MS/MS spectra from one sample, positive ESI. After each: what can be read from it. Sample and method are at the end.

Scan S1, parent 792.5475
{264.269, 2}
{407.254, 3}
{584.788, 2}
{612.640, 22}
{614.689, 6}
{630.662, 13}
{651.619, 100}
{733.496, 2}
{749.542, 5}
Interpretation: Tentative composition C45H79NO8P+. A better scan would help confirm this. Much of the strong signal is not assigned to this ion. Eluted at 3411 s.

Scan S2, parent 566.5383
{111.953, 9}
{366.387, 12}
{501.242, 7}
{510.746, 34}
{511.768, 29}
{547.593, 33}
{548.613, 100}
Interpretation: Reads as inorganic or metal-containing ion. Eluted at 3374 s.

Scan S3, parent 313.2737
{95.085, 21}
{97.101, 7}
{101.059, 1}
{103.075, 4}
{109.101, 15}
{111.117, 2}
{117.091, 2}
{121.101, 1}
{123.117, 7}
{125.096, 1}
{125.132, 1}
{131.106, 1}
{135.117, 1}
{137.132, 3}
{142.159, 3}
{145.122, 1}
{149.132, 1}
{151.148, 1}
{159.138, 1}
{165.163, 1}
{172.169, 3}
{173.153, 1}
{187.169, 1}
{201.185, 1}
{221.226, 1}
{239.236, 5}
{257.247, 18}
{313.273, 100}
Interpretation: Likely the lipid MG 16:0 (C19H38O4, [M+H-H2O]+). Eluted at 3386 s.
Peak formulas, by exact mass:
- 313.273 C19H37O3+ (precursor)
- 257.247 C16H33O2+ (C3H4O lost)
- 239.236 C16H31O+ (C3H6O2 lost)
- 221.226 C16H29+ (C3H8O3 lost)
- 173.153 C10H21O2+
- 165.163 C12H21+
- 151.148 C11H19+
- 137.132 C10H17+
- 135.117 C10H15+
- 131.106 C7H15O2+
- 123.117 C9H15+
- 117.091 C6H13O2+
- 111.117 C8H15+
- 109.101 C8H13+
- 103.075 C5H11O2+
- 101.059 C5H9O2+
- 97.101 C7H13+
- 95.085 C7H11+

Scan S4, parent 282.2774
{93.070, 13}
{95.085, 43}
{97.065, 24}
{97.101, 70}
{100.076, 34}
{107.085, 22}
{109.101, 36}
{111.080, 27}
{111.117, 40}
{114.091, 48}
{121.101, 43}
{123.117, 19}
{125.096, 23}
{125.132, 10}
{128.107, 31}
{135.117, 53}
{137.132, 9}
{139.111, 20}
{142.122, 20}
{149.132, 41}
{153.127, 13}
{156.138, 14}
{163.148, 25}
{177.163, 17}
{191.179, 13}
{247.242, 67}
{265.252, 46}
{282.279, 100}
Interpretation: Tentatively the lipid FA 18:1 amide (C18H35NO, [M+H]+). Eluted at 3372 s.
Peak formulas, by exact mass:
- 282.279 C18H36NO+ (precursor)
- 265.252 C18H33O+ (NH3 lost)
- 247.242 C18H31+ (H2O + NH3 lost)
- 156.138 C9H18NO+
- 153.127 C10H17O+
- 149.132 C11H17+
- 142.122 C8H16NO+
- 139.111 C9H15O+
- 137.132 C10H17+
- 135.117 C10H15+
- 128.107 C7H14NO+
- 125.132 C9H17+
- 125.096 C8H13O+
- 123.117 C9H15+
- 121.101 C9H13+
- 114.091 C6H12NO+
- 111.117 C8H15+
- 111.080 C7H11O+
- 109.101 C8H13+
- 107.085 C8H11+
- 100.076 C5H10NO+
- 97.101 C7H13+
- 97.065 C6H9O+
- 95.085 C7H11+
- 93.070 C7H9+

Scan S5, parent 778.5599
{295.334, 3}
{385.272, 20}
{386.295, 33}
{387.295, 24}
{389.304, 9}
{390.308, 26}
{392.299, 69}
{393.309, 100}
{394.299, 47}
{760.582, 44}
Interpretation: Tentative composition C45H79NO7P+. The selected precursor is its M+2 isotope peak. Eluted at 3415 s.

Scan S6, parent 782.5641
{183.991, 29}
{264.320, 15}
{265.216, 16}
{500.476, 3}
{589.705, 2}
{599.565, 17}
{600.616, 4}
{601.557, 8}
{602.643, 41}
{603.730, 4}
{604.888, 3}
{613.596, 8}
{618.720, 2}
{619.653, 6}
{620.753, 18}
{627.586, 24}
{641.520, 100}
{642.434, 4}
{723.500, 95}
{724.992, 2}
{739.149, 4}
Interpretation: Tentative composition C44H81NO8P+. A better scan would help confirm this. Eluted at 3399 s.

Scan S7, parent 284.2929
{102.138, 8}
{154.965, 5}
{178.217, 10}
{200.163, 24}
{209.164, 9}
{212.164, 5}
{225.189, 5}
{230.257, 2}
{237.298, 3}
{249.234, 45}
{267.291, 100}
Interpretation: Likely formula C18H37NO ([M+H]+, ion C18H38NO+). Eluted at 3346 s.

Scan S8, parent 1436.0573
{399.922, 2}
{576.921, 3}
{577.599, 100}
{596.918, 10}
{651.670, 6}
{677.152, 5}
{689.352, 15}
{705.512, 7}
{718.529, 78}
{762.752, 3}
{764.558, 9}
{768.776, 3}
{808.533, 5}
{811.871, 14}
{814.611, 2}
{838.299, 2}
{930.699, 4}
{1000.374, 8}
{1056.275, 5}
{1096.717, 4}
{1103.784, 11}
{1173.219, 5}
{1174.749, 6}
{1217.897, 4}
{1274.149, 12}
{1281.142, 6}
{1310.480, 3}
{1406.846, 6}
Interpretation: Tentative composition C78H153N2O16P2+. This ion alone may not settle the call. Much of the strong signal is not assigned to this ion. Eluted at 3326 s.

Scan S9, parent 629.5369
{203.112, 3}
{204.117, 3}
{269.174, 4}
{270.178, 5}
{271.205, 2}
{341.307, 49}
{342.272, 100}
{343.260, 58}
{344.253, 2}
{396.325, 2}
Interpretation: Tentative composition C41H71O4+. The selected precursor is its M+2 isotope peak. Eluted at 3367 s.

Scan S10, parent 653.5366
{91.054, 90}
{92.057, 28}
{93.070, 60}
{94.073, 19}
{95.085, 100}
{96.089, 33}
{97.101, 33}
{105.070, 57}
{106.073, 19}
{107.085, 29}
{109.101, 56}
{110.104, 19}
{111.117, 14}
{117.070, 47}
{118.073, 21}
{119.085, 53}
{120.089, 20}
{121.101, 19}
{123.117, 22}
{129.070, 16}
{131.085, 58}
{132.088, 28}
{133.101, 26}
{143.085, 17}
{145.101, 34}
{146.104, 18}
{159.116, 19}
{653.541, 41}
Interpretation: Tentative composition C43H71O4+. Eluted at 3334 s.

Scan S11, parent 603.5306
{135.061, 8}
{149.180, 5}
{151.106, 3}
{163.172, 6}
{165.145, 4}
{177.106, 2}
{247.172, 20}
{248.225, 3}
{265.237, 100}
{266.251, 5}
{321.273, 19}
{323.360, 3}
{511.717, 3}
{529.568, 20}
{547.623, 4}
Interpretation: Ion formula C39H71O4+; adduct and structure open. A better scan would help confirm this. Much of the strong signal is not assigned to this ion. Eluted at 3348 s.

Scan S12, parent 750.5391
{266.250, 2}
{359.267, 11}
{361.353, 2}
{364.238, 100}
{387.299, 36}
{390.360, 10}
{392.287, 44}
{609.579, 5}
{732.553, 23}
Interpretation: Likely formula C43H78NO8P ([M+H-H2O]+, ion C43H77NO7P+). Eluted at 3359 s.

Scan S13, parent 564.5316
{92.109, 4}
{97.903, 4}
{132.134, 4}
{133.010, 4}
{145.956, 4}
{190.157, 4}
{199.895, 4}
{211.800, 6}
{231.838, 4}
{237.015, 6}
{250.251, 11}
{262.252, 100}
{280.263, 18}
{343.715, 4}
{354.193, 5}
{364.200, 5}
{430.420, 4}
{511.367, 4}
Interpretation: Tentatively the lipid Cer 36:2;O2 (C36H69NO3, [M+H]+). A better scan would help confirm this. Eluted at 3363 s.
Peak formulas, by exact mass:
- 280.263 C18H34NO+
- 262.252 C18H32N+

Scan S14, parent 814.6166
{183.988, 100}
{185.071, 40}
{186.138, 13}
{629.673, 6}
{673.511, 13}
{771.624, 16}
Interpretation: Tentative composition C44H88NNaO8P+. The selected precursor is its M+2 isotope peak. Eluted at 3369 s.

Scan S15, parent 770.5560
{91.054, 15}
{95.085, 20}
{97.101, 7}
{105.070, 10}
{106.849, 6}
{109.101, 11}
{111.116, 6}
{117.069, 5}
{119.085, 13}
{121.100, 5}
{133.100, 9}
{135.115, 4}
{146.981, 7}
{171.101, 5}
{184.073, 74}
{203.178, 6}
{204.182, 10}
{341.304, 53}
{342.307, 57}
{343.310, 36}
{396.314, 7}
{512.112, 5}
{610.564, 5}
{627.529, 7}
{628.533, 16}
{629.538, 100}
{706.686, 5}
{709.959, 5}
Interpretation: Precursor loses C2H8NO4P to 629.538. Small ions: 133.100 C10H13+, 119.085 C9H11+, 117.069 C9H9+, 111.116 C8H15+, 109.101 C8H13+, 105.070 C8H9+, 97.101 C7H13+, 95.085 C7H11+, 91.054 C7H7+. Eluted at 3359 s.

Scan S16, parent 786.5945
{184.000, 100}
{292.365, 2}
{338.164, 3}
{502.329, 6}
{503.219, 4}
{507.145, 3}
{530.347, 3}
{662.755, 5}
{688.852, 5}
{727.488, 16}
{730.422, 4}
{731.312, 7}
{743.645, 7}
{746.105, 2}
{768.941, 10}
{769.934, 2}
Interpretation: Tentative composition C44H85NO8P+. A better scan would help confirm this. Eluted at 3397 s.
Peak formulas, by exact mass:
- 502.329 C26H49NO6P+
- 184.000 C3H7NO6P+

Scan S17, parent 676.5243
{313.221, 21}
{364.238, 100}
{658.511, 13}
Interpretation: Tentatively the lipid PC O-29:1 (C37H74NO7P, [M+H]+). Eluted at 3403 s.

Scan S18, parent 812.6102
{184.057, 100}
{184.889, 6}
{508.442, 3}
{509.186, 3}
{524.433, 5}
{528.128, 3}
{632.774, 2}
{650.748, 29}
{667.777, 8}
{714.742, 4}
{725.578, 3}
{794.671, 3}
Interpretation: Tentative composition C44H88NNaO8P+. Class: Glycerophospholipids. Eluted at 3364 s.
Peak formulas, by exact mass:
- 184.057 C6H11NNaO4+

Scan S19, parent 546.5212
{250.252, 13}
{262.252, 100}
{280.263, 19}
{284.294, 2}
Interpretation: Tentatively the lipid Cer 36:2;O2 (C36H69NO3, [M+H-H2O]+). Eluted at 3363 s.
Peak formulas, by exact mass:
- 280.263 C18H34NO+
- 262.252 C18H32N+
- 250.252 C17H32N+

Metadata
Organism or sample type: Mus musculus
Acquired on: LTQ Orbitrap Velos
Preparation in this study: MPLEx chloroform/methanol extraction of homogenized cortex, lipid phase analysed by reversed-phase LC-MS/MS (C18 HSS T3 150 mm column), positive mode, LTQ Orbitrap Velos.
Material: brain cortex
Time: 6 days
Strain: C57BL/6J
Extract: MPLEx chloroform/methanol, lipid phase
Method: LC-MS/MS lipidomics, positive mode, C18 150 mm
Treatment: wild-type West Nile virus
Title: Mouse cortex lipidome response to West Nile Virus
